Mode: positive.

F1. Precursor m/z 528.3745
[57.069, 64] C4H9+
[59.049, 112] C3H7O+
[69.069, 26]
[71.085, 188] C5H11+
[73.064, 70] C4H9O+
[85.101, 61] C6H13+
[87.044, 54] C4H7O2+
[89.060, 335] C4H9O2+
[117.055, 999] C5H9O3+
[117.090, 43] C6H13O2+
[119.085, 43] C9H11+
[133.086, 131] C6H13O3+
[161.080, 67] C7H13O4+
[170.116, 41]
[177.112, 27]
[387.293, 34]
[452.125, 25]
What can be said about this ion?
[M+NH4]+ of C25H50O10; best candidate, uncertain: CCCCCCCCOCCOCCOCCOCCOCCOCCOCCOCC(=O)OC. Likely class: Carboxylic acids and derivatives. Estimated probability 0.60. Elutes at 18.1 min.
Ranked candidates for C25H50O10 [M+NH4]+: CCCCCCCCOCCOCCOCCOCCOCCOCCOCCOCC(=O)OC (0.60) | something else (0.40)

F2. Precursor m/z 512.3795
[57.070, 36]
[59.049, 93] C3H7O+
[71.085, 82] C5H11+
[73.065, 19]
[83.085, 14]
[85.101, 113] C6H13+
[87.044, 14]
[89.060, 164] C4H9O2+
[103.075, 17]
[107.070, 13]
[117.055, 999] C5H9O3+
[117.091, 20]
[118.058, 56]
[133.086, 51] C6H13O3+
[161.081, 43] C7H13O4+
[177.112, 17]
Identity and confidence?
[M+NH4]+ of C25H50O9; probably CCCCCCCCCCOCCOCCOCCOCCOCCOCCOCC(=O)OC or a near isomer. Likely class: Carboxylic acids and derivatives. Estimated probability 0.73. Elutes at 19.5 min.
Ranked candidates for C25H50O9 [M+NH4]+: CCCCCCCCCCOCCOCCOCCOCCOCCOCCOCC(=O)OC (0.73) | something else (0.27)

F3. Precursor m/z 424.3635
[52.073, 51]
[83.994, 56]
[85.101, 81] C6H13+
[89.059, 999]
[106.057, 58]
[107.070, 108] C4H11O3+
[117.055, 126] C5H9O3+
[133.086, 864]
[141.158, 56]
[151.096, 127] C6H15O4+
[151.949, 59]
[177.112, 169]
[195.122, 88] C8H19O5+
[207.913, 57]
[239.150, 198]
[304.303, 59]
[340.948, 55]
[369.792, 53]
[381.122, 59]
[385.060, 86]
[398.123, 59]
[398.310, 54]
Annotation?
[M+NH4]+ of C22H46O6; a weak lead is Laureth-5, CCCCCCCCCCCCOCCOCCOCCOCCOCCO or something close to it. Estimated probability 0.66. Elutes at 19.2 min.
Ranked candidates for C22H46O6 [M+NH4]+: Laureth-5, CCCCCCCCCCCCOCCOCCOCCOCCOCCO (0.66) | CCCCCCCCCCC(C)OCCOCCOCCOCCOCCO (0.06) | something else (0.28)

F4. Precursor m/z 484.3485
[57.070, 48] C4H9+ (*CCCC)
[59.049, 91] C3H7O+
[69.070, 13]
[71.085, 131] C5H11+ (*CCCCC)
[73.065, 22]
[87.044, 16]
[89.060, 186] C4H9O2+
[103.075, 23]
[107.071, 14]
[117.055, 999] C5H9O3+ (*CCOCC(=O)OC)
[117.091, 22]
[118.058, 29]
[133.086, 58] C6H13O3+
[161.081, 45] C7H13O4+ (*CCOCCOCC(=O)OC)
[177.112, 19]
Which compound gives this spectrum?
[M+NH4]+ of C23H46O9, probably CCCCCCCCOCCOCCOCCOCCOCCOCCOCC(=O)OC. Likely class: Carboxylic acids and derivatives. Estimated probability 0.74. Elutes at 18.1 min.
Ranked candidates for C23H46O9 [M+NH4]+: CCCCCCCCOCCOCCOCCOCCOCCOCCOCC(=O)OC (0.74) | something else (0.26)

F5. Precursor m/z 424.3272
[57.069, 39]
[59.049, 61] C3H7O+
[71.085, 53] C5H11+
[85.101, 134] C6H13+
[89.059, 109] C4H9O2+
[103.075, 50] C5H11O2+
[117.054, 999] C5H9O3+
[133.086, 46] C6H13O3+
[161.081, 32]
Annotation?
[M+NH4]+ of C21H42O7; probably CCCCCCCCCCOCCOCCOCCOCCOCC(=O)OC or a near isomer. Estimated probability 0.70. Elutes at 19.6 min.
Ranked candidates for C21H42O7 [M+NH4]+: CCCCCCCCCCOCCOCCOCCOCCOCC(=O)OC (0.70) | something else (0.30)

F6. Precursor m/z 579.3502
[95.086, 127] C7H11+
[111.042, 112] C4H8NaO2+
[115.087, 172]
[155.031, 454] C5H8NaO4+
[155.069, 135] C6H12NaO3+
[172.035, 117]
[183.063, 171] C7H12NaO4+
[199.057, 630] C7H12NaO5+
[216.060, 269]
[227.088, 313] C9H16NaO5+
[243.086, 170] C11H15O6+
[243.122, 122] C12H19O5+
[271.154, 226] C14H23O5+
[287.149, 184] C14H23O6+
[315.145, 246] C15H23O7+
[331.140, 155]
[453.219, 245]
[493.184, 123]
[493.255, 999]
[494.256, 168]
[508.351, 138]
What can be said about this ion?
Composition C30H52NaO9+; not identified further. Likely class: Phenol ethers. Another ion of the same compound would help confirm this. Estimated probability 0.98. Elutes at 20.2 min.

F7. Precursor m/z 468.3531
[57.069, 23]
[59.049, 76] C3H7O+
[71.085, 66] C5H11+
[73.064, 24]
[85.101, 103] C6H13+
[87.044, 15]
[89.059, 138] C4H9O2+
[103.075, 31]
[107.070, 26]
[117.054, 999] C5H9O3+
[133.086, 53] C6H13O3+
[161.081, 37]
[177.111, 19]
Which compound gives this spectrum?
[M+NH4]+ of C23H46O8; probably CCCCCCCCCCOCCOCCOCCOCCOCCOCC(=O)OC or a near isomer. Likely class: Carboxylic acids and derivatives. Estimated probability 0.74. Elutes at 19.6 min.
Ranked candidates for C23H46O8 [M+NH4]+: CCCCCCCCCCOCCOCCOCCOCCOCCOCC(=O)OC (0.74) | something else (0.26)

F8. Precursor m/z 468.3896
[57.070, 30]
[71.085, 41] C5H11+
[85.101, 39]
[87.044, 35]
[89.059, 999]
[103.039, 32]
[107.070, 72] C4H11O3+
[117.054, 38]
[130.086, 13]
[131.071, 17]
[133.086, 746]
[151.097, 38]
[177.112, 103]
[195.123, 33]
[239.148, 44] C10H23O6+
[283.176, 81] C12H27O7+
Annotation?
C24H54NO7+; most likely C24H50O7 as [M+NH4]+. No structure assigned. Estimated probability 0.83. Elutes at 19.2 min.
Ranked candidates for C24H50O7 [M+NH4]+: Hexaethylene glycol monododecyl ether, CCCCCCCCCCCCOCCOCCOCCOCCOCCOCCO (0.38) | CCCCCCCCCCC(C)OCCOCCOCCOCCOCCOCCO (in silico) (0.05) | something else (0.57)

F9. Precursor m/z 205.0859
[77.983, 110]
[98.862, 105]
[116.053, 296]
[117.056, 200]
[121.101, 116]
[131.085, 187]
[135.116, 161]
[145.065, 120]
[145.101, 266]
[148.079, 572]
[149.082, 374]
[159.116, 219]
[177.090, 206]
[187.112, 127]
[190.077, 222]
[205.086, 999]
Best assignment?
Tentative composition C12H13O3+. A better scan would help confirm this. Elutes at 19.3 min.

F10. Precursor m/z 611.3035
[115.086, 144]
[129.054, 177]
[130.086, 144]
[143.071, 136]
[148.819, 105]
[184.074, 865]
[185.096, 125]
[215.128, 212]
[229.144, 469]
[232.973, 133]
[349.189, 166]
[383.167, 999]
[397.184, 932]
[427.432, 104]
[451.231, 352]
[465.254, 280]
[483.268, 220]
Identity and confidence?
Small ions: 143.071 C7H11O3+, 129.054 C6H9O3+, 115.086 C5H11N2O+. Elutes at 18.3 min.

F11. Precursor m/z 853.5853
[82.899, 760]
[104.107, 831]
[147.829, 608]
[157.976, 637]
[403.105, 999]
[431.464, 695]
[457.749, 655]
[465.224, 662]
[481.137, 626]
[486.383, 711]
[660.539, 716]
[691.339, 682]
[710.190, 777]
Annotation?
Tentative composition C42H86NaO15+. Another ion of the same compound would help confirm this. Elutes at 18.9 min.

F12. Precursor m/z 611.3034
[69.069, 7]
[111.040, 7]
[111.047, 7]
[115.079, 6]
[129.049, 10]
[129.058, 30]
[143.062, 5]
[143.074, 21]
[147.069, 9]
[161.084, 27]
[183.066, 6]
[215.127, 12] C11H19O4+
[229.144, 66] C12H21O4+
[230.146, 8]
[237.109, 9]
[251.128, 7]
[321.169, 6]
[379.173, 11] C18H28NaO7+
[383.168, 241] C17H28NaO8+
[384.171, 38]
[397.184, 108] C18H30NaO8+
[398.187, 20]
[451.230, 162] C22H36NaO8+
[452.233, 33]
[453.235, 5]
[611.304, 999] precursor
What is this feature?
C29H48NaO12+; most likely C29H48O12 as [M+Na]+. No structure assigned. Estimated probability 0.88. Elutes at 19.0 min.

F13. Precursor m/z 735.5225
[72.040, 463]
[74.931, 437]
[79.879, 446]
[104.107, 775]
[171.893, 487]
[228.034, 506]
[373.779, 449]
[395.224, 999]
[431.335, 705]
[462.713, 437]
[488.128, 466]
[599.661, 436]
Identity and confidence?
Tentative composition C37H76NaO12+. Another ion of the same compound would help confirm this. Elutes at 20.5 min.

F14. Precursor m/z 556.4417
[57.069, 18]
[71.085, 26]
[73.065, 13]
[85.101, 29]
[87.044, 42] C4H7O2+
[89.059, 999] C4H9O2+
[107.070, 85] C4H11O3+
[130.087, 21]
[131.070, 11]
[133.086, 714] C6H13O3+
[151.097, 12]
[177.112, 102] C8H17O4+
[195.122, 12]
What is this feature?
[M+NH4]+ of C28H58O9; probably Octaethylene glycol monododecyl ether, CCCCCCCCCCCCOCCOCCOCCOCCOCCOCCOCCOCCO or a near isomer. Likely class: Organooxygen compounds. Estimated probability 0.71. Elutes at 19.1 min.
Ranked candidates for C28H58O9 [M+NH4]+: Octaethylene glycol monododecyl ether, CCCCCCCCCCCCOCCOCCOCCOCCOCCOCCOCCOCCO (0.71) | something else (0.29)

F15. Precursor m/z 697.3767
[52.981, 40]
[72.021, 42]
[101.060, 63] C5H9O2+
[104.107, 53]
[107.094, 50]
[111.045, 49] C6H7O2+
[129.054, 337] C6H9O3+
[143.070, 66] C7H11O3+
[147.065, 174] C6H11O4+
[161.081, 89] C7H13O4+
[184.073, 115] C9H12O4+•
[185.096, 69] C13H13O+
[215.127, 51] C11H19O4+
[219.101, 75] C13H15O3+
[221.087, 69]
[229.143, 307] C12H21O4+
[283.308, 51]
[301.200, 241] C16H29O5+
[323.186, 98]
[383.168, 49] C17H28NaO8+
[397.183, 999] C18H30NaO8+
[398.186, 177]
[465.246, 435] C23H38NaO8+
[466.259, 86]
[469.241, 777] C22H38NaO9+
[470.254, 164]
[507.305, 51]
[537.304, 282]
[538.316, 67]
[611.326, 165]
[660.580, 55]
[693.786, 44]
[694.614, 51]
What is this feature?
Tentative composition C34H58NaO13+. Estimated probability 0.59. Elutes at 19.3 min.

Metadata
Source given for the study: environmental samples
Instrument: Q Exactive
Preparation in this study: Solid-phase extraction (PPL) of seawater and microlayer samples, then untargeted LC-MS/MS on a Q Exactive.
Material: total organic matter
Setting: seaspray mesocosm
Extract: solid-phase extraction (PPL)
Data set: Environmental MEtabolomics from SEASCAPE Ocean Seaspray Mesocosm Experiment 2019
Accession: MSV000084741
